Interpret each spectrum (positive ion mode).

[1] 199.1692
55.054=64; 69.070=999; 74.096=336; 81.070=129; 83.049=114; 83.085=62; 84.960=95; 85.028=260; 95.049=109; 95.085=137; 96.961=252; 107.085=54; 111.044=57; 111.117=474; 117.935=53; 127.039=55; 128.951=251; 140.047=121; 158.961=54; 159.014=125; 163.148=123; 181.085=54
Ion C12H23O2+, likely [M+H]+ of C12H22O2; structure open. Elutes at 1.6 min.
Fragment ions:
  55.054 C4H7+
  69.070 C5H9+
  81.070 C6H9+
  83.049 C5H7O+
  83.085 C6H11+
  85.028 C4H5O2+
  95.049 C6H7O+
  95.085 C7H11+
  107.085 C8H11+ (loss of C4H12O2)
  111.117 C8H15+ (loss of C4H8O2)
  163.148 C12H19+ (loss of 2 H2O)

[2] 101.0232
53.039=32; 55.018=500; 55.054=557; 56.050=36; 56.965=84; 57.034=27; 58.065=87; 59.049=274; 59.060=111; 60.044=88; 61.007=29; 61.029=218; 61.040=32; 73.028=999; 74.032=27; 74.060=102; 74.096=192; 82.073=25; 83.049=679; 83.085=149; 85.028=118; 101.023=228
Ion C4H5O3+, likely [M+H]+ of C4H4O3; structure open. Elutes at 1.7 min.

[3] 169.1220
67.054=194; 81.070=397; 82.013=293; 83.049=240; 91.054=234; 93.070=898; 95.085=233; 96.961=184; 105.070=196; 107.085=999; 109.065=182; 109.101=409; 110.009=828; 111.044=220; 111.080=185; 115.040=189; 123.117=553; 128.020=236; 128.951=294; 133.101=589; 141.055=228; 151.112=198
Ion C10H17O2+, likely [M+H]+ of C10H16O2; structure open. Elutes at 1.5 min.
Fragment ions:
  67.054 C5H7+
  81.070 C6H9+ (loss of C4H8O2)
  83.049 C5H7O+ (loss of C5H10O)
  91.054 C7H7+ (loss of C3H10O2)
  93.070 C7H9+ (loss of C3H8O2)
  95.085 C7H11+ (loss of C3H6O2)
  105.070 C8H9+ (loss of C2H8O2)
  107.085 C8H11+ (loss of C2H6O2)
  109.065 C7H9O+ (loss of C3H8O)
  109.101 C8H13+ (loss of C2H4O2)
  111.044 C6H7O2+ (loss of C4H10)
  111.080 C7H11O+ (loss of C3H6O)
  123.117 C9H15+ (loss of CH2O2)
  133.101 C10H13+ (loss of 2 H2O)
  151.112 C10H15O+ (loss of H2O)

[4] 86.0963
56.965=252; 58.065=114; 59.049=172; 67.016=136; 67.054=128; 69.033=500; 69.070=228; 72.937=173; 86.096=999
Ion formula C5H12N+; adduct and structure open. Possibly formed in the source. Elutes at 1.5 min.

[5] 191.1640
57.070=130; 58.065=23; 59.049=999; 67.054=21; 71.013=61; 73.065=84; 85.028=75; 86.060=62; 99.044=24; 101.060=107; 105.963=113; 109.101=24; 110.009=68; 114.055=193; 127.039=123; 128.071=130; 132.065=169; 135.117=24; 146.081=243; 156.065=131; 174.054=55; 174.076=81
Ion C10H23O3+, likely [M+H]+ of C10H22O3; structure open. Elutes at 1.5 min.
Fragment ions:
  57.070 C4H9+
  59.049 C3H7O+
  73.065 C4H9O+
  101.060 C5H9O2+ (loss of C5H14O)

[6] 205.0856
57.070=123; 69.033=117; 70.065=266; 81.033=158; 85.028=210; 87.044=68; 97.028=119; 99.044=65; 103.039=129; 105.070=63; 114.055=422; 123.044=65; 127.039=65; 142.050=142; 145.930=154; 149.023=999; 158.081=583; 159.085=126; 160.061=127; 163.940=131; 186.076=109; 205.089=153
Mass differences fit C4H8 to 149.023. Small ions: 127.039 C6H7O3+, 123.044 C7H7O2+, 105.070 C8H9+, 99.044 C5H7O2+, 97.028 C5H5O2+, 87.044 C4H7O2+, 85.028 C4H5O2+, 81.033 C5H5O+, 70.065 C4H8N+, 69.033 C4H5O+, 57.070 C4H9+. Possible markers: 70.065 (proline immonium). Elutes at 1.6 min.

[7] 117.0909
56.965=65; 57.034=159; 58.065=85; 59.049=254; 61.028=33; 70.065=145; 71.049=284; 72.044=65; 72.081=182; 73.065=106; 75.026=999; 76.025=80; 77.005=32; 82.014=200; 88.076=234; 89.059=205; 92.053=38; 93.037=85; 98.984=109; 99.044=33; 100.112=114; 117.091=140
Mass differences fit C2H4 to 89.059, C2H6O to 71.049. Small ions: 89.059 C4H9O2+, 88.076 C4H10NO+, 73.065 C4H9O+, 72.081 C4H10N+, 72.044 C3H6NO+, 71.049 C4H7O+, 70.065 C4H8N+, 59.049 C3H7O+, 58.065 C3H8N+, 57.034 C3H5O+. Possible markers: 89.059 (polyethylene glycol unit). Elutes at 1.6 min.

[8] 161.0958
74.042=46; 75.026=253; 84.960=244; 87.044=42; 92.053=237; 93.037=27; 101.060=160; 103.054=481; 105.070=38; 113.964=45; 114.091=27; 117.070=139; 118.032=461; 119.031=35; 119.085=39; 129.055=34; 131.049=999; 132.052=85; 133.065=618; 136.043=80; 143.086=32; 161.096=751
Ion C11H13O+, likely [M+H]+ of C11H12O; structure open. Elutes at 2.0 min.
Fragment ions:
  103.054 C8H7+ (loss of C3H6O)
  117.070 C9H9+ (loss of C2H4O)
  131.049 C9H7O+ (loss of C2H6)
  133.065 C9H9O+ (loss of C2H4)
  161.096 precursor

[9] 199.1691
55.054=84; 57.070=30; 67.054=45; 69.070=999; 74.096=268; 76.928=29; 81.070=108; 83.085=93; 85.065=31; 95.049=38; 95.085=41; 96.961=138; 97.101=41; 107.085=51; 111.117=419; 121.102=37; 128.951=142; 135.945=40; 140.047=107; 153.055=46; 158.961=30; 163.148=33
Ion C12H23O2+, likely [M+H]+ of C12H22O2; structure open. Elutes at 2.1 min.
Fragment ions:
  55.054 C4H7+
  67.054 C5H7+
  69.070 C5H9+
  81.070 C6H9+
  83.085 C6H11+
  95.085 C7H11+
  97.101 C7H13+
  107.085 C8H11+ (loss of C4H12O2)
  111.117 C8H15+ (loss of C4H8O2)

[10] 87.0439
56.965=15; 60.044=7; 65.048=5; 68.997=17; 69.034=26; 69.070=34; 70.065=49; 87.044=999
Mass differences fit H2O to 69.034. Small ions: 69.034 C4H5O+. Elutes at 1.9 min.

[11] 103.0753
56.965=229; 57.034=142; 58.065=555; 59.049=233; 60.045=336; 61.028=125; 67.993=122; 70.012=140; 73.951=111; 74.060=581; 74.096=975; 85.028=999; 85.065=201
Tentative composition C5H11O2+. Elutes at 2.1 min.

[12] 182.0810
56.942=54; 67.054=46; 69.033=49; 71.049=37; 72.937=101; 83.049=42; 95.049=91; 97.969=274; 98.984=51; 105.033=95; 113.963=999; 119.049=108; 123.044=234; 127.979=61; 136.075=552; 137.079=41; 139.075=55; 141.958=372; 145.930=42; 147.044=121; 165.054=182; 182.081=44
Ion formula C9H12NO3+; adduct and structure open. Some main peaks are unassigned, so the spectrum may be mixed. Elutes at 1.6 min.

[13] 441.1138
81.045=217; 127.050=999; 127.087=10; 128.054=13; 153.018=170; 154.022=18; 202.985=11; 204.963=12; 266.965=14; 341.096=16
Small ions: 127.050 C5H7N2O2+, 81.045 C4H5N2+. Elutes at 1.6 min.

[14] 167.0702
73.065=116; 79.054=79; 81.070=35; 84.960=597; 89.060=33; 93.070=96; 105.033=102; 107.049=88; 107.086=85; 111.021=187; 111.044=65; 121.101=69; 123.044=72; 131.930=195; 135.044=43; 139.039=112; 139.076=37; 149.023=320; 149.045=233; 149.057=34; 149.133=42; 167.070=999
Ion C9H11O3+, likely [M+H]+ of C9H10O3; structure open. Elutes at 2.0 min.

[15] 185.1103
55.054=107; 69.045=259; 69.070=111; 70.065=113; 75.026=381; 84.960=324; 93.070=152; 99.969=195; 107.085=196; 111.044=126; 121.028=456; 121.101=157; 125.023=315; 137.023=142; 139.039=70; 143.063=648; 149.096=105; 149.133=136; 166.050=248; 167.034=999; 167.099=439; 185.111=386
Mass differences fit H2O to 167.099, HCl to 149.133, C3H6 to 143.063. Small ions: 149.133 C11H17+, 121.101 C9H13+, 107.085 C8H11+, 93.070 C7H9+, 70.065 C4H8N+, 69.070 C5H9+, 69.045 C3H5N2+, 55.054 C4H7+. Elutes at 1.8 min.

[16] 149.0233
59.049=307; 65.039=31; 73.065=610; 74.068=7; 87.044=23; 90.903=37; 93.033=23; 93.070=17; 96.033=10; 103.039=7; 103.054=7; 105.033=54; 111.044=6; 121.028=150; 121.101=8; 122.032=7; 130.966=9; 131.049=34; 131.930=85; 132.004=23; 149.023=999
Ion formula C8H5O3+; adduct and structure open. Possibly formed in the source. Elutes at 2.1 min.

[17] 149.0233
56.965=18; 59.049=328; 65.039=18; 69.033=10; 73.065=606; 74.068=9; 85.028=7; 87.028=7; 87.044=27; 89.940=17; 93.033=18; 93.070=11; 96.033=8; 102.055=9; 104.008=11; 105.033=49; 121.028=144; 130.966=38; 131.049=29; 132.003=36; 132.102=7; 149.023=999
Ion formula C8H5O3+; adduct and structure open. A better scan would help confirm this. Elutes at 1.6 min.

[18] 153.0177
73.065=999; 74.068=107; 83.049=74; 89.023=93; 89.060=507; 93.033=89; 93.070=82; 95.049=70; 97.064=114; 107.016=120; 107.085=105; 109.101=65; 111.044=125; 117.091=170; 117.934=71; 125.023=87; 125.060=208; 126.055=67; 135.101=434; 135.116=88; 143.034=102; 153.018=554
Tentative composition C7H5O4+. Some main peaks are unassigned, so the spectrum may be mixed. Elutes at 1.6 min.

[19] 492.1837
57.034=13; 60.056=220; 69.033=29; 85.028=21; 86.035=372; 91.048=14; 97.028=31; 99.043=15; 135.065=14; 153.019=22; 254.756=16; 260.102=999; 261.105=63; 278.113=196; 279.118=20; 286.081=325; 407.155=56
Unassigned. Elutes at 1.6 min.

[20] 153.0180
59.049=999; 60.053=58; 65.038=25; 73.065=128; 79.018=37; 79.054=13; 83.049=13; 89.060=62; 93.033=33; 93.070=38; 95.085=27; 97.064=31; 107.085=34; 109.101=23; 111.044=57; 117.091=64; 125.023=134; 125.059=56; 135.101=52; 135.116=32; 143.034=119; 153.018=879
Tentative composition C7H5O4+. Some main peaks are unassigned, so the spectrum may be mixed. Elutes at 2.1 min.

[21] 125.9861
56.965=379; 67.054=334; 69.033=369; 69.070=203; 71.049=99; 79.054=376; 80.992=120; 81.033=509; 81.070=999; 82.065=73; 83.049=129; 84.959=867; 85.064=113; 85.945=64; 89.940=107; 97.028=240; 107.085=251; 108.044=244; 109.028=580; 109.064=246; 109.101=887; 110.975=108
Not annotated. Elutes at 1.6 min.

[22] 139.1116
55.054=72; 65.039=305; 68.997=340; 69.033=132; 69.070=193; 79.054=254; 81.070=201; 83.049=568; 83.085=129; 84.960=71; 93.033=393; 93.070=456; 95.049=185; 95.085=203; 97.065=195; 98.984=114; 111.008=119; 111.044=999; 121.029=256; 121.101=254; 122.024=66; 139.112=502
Ion C9H15O+, likely [M+H]+ of C9H14O; structure open. Elutes at 2.0 min.
Fragment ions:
  55.054 C4H7+ (loss of C5H8O)
  65.039 C5H5+ (loss of C4H10O)
  69.033 C4H5O+ (loss of C5H10)
  69.070 C5H9+ (loss of C4H6O)
  79.054 C6H7+ (loss of C3H8O)
  81.070 C6H9+ (loss of C3H6O)
  83.049 C5H7O+ (loss of C4H8)
  83.085 C6H11+ (loss of C3H4O)
  93.070 C7H9+ (loss of C2H6O)
  95.049 C6H7O+ (loss of C3H8)
  95.085 C7H11+ (loss of C2H4O)
  97.065 C6H9O+ (loss of C3H6)
  121.101 C9H13+ (loss of H2O)
  139.112 precursor
Chance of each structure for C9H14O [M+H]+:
  Isophorone, CC1=CC(=O)CC(C)(C)C1: 4%
  7-methylocta-1,6-dien-3-one, C=CC(=O)CCC=C(C)C: 4%
  Trans,cis-2,6-Nonadienal, CCC=CCCC=CC=O: 3%
  none of these: 89%

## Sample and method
The study covers: Aspergillaceae sp., Meruliaceae sp.
Instrument: Q Exactive Plus
Sample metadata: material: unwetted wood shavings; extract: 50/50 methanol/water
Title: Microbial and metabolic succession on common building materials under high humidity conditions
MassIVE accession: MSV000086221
